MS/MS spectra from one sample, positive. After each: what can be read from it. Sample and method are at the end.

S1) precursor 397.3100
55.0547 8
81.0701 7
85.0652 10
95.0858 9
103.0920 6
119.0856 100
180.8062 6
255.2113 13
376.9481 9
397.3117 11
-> Best ion formula, uncertain: C27H41O2+. tR 6.9 min.
Structure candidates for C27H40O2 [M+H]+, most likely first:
- 11% CC1(C)C2CCC1(C)C(OC(OC1CC3CCC1(C)C3(C)C)c1ccccc1)C2
- 7% 3,11-dimethyl-3,11-diphenyltridecane-1,7-diol, CCC(C)(CCCC(O)CCCC(C)(CCO)c1ccccc1)c1ccccc1
- 4% CC(C)=CCCC(C)=CCCC(C)=CC(=O)OCCc1cc(C)ccc1C(C)C
- 78% not listed
Peaks:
- 55.0547 C4H7+
- 81.0701 C6H9+
- 85.0652 C5H9O+
- 95.0858 C7H11+
- 119.0856 C9H11+
- 255.2113 C19H27+
- 397.3117 precursor

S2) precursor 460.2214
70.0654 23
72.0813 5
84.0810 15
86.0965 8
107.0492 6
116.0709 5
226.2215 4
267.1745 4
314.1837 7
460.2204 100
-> Best ion formula, uncertain: C25H31N3NaO4+. A better scan would help confirm this. tR 3.0 min.
Structure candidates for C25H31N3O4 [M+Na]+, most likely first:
- 10% Dicoumaroyl Spermidine, O=C(C=Cc1ccc(O)cc1)NCCCCNCCCNC(=O)C=Cc1ccc(O)cc1
- 9% O=C1CC(c2ccc(O)cc2)NCCCN(C(=O)C=Cc2ccc(O)cc2)CCCCN1
- 6% Lunarine, O=C1CCC23C=CC(=O)NCCCCNCCCNC(=O)C=Cc4ccc(c2c4)OC3C1
- 75% not listed
Peaks:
- 70.0654 C4H8N+
- 72.0813 C4H10N+
- 84.0810 C5H10N+
- 86.0965 C5H12N+
- 107.0492 C7H7O+
- 116.0709 C5H10NO2+
- 267.1745 C19H23O+
- 314.1837 C16H25N3NaO2+
- 460.2204 precursor

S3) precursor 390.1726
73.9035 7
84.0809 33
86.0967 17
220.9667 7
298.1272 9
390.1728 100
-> Tentative formulas, best first: C21H28NO4S+ 0.55. If right, neutral C21H27NO4S, [M+H]+. If C21H28NO4S+: peaks explained: 298.1272 C18H20NOS+, 86.0967 C5H12N+, 84.0809 C5H10N+. tR 0.6 min.

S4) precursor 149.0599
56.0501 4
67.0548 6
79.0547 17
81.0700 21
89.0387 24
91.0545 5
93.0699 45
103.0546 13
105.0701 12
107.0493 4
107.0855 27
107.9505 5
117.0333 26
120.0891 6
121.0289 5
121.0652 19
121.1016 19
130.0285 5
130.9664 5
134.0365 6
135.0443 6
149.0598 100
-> Best ion formula, uncertain: C9H9O2+. tR 4.0 min.
Peaks:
- 67.0548 C5H7+
- 79.0547 C6H7+
- 89.0387 C7H5+
- 91.0545 C7H7+
- 93.0699 C7H9+
- 103.0546 C8H7+
- 105.0701 C8H9+
- 107.0493 C7H7O+
- 117.0333 C8H5O+
- 121.0289 C7H5O2+
- 121.0652 C8H9O+
- 134.0365 C8H6O2+•
- 135.0443 C8H7O2+
- 149.0598 precursor

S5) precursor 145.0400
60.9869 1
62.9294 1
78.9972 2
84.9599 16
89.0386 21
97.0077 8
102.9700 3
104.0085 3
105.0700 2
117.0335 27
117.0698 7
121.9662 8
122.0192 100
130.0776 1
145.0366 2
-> Small ions: 89.0386 C7H5+. tR 4.0 min.

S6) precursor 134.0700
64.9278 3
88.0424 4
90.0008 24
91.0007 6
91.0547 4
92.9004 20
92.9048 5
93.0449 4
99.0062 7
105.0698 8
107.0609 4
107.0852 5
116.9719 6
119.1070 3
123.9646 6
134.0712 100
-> Small ions: 107.0609 C6H7N2+, 93.0449 C5H5N2+, 91.0547 C7H7+. Possible markers: 91.0547 (benzyl or tropylium). tR 8.5 min.

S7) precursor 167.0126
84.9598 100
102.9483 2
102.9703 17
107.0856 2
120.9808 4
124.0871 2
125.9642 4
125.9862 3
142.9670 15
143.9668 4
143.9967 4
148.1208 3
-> Likely inorganic or metal-containing ion. tR 5.0 min.

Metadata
Source: Mus musculus
Acquired on: Q Exactive
Study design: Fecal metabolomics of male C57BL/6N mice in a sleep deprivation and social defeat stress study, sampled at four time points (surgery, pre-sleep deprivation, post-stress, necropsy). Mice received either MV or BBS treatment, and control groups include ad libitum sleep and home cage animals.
This injection: method: C18 reverse phase, positive mode, Q Exactive; extract: methanol-water (1:1); sleep: sleep deprivation; time: pre sleep deprivation; strain: C57BL/6N; treatment: MV; latitude and longitude as deposited: 42.06 N, 87.67 W; material: stool
Study: ONR Primary - Stool
Keywords: sleep, GNPS, ONR, Stool, Metabolomics
